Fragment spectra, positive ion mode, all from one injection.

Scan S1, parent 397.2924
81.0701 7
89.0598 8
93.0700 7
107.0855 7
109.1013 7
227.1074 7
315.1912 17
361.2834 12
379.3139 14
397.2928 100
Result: Fragments with one fitting formula: 109.1013 C8H13+, 107.0855 C8H11+, 93.0700 C7H9+, 89.0598 C4H9O2+, 81.0701 C6H9+. Commonly read as 89.0598 (polyethylene glycol unit), though other structures fit. Retention 10.3 min.

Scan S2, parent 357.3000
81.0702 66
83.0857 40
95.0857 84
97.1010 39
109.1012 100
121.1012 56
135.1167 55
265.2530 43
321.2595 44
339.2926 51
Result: Probably MG 18:1, C21H40O4, as [M+H]+. Retention 10.3 min.
Assigned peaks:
  265.2530 = C18H33O+ loss of C3H8O3
  135.1167 = C10H15+
  121.1012 = C9H13+
  109.1012 = C8H13+
  97.1010 = C7H13+
  95.0857 = C7H11+
  83.0857 = C6H11+
  81.0702 = C6H9+

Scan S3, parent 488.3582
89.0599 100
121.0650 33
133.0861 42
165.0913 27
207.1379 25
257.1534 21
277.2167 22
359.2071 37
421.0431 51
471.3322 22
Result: Likely CC(C)(C)CC(C)(C)c1ccc(OCCOCCOCCOCCOCCOCCO)cc1 (C26H46O7, [M+NH4]+). This scan alone may not settle the call. Retention 10.3 min.
Candidates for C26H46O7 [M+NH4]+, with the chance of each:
  CC(C)(C)CC(C)(C)c1ccc(OCCOCCOCCOCCOCCOCCO)cc1 (0.73)
  something else (0.27)
Assigned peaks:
  471.3322 = C26H47O7+ loss of NH3
  359.2071 = C18H31O7+ (piece *c1ccc(OCCOCCOCCOCCOCCOCCO)cc1)
  257.1534 = C17H21O2+
  207.1379 = C13H19O2+
  165.0913 = C10H13O2+
  121.0650 = C8H9O+

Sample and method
Source given for the study: Ocean Environmental Samples
Mass spectrometer: Q Exactive
Method: Q Exactive LC-MS
Study: 220420 PlumesBlooms EnvMetabOrbi
